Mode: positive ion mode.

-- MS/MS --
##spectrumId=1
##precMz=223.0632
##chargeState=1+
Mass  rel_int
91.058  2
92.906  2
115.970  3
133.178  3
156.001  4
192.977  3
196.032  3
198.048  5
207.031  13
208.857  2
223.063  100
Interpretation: Likely siloxane background ion. Confidence 0.95. Retention 2.9 min.

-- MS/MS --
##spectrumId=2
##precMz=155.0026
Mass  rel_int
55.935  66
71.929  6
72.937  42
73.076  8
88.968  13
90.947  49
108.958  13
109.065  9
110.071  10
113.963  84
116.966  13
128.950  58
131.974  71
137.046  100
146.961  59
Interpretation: Likely inorganic or metal-containing ion. Confidence 0.80. Retention 3.0 min.

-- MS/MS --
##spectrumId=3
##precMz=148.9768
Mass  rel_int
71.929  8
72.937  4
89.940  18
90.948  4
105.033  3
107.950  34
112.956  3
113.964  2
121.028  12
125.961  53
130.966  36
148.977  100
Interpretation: Likely inorganic or metal-containing ion. Confidence 0.80. Retention 2.9 min.

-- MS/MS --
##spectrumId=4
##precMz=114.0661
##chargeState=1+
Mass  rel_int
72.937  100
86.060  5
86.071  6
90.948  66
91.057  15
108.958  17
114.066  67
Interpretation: Composition C4H8N3O+; not identified further. A better scan would help confirm this. Some main peaks are unassigned, so the spectrum may be mixed. Retention 2.9 min.

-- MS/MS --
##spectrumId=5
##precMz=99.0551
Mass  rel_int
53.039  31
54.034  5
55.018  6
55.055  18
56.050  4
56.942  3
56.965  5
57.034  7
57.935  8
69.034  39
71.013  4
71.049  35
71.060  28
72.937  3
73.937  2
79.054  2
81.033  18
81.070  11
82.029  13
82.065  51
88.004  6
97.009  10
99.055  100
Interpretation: Composition C4H7N2O+; not identified further. Retention 2.9 min.

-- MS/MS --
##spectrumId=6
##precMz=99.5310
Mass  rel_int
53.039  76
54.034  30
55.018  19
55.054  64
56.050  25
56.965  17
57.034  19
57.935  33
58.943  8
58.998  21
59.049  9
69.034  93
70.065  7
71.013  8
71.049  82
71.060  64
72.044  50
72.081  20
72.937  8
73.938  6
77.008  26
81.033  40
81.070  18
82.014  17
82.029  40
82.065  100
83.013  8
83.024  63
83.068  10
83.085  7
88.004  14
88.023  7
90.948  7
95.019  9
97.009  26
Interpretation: No annotation. Retention 2.9 min.

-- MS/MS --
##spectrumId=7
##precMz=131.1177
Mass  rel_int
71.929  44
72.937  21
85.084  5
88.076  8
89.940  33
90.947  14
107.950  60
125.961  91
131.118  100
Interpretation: Composition C6H15N2O+; not identified further. Some main peaks are unassigned, so the spectrum may be mixed. Retention 2.9 min.

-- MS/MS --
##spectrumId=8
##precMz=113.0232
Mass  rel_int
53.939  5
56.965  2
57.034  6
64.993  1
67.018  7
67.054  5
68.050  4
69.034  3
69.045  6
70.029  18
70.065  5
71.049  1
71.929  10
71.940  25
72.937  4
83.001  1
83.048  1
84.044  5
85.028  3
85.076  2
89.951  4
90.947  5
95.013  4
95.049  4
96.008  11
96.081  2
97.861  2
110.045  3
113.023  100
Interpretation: Mass differences fit H2O to 95.013, CO to 85.028, CO2 to 69.034, CH2O2 to 67.018. Low-mass fragments fit 95.013 C5H3O2+, 85.028 C4H5O2+, 69.034 C4H5O+, 67.018 C4H3O+, 57.034 C3H5O+. Retention 2.9 min.

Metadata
Organism: Homo sapiens
Sample: method: LC-MS/MS positive, data-dependent MS2 setting IE2; material: serum (reference material SRM 909c)
Dataset: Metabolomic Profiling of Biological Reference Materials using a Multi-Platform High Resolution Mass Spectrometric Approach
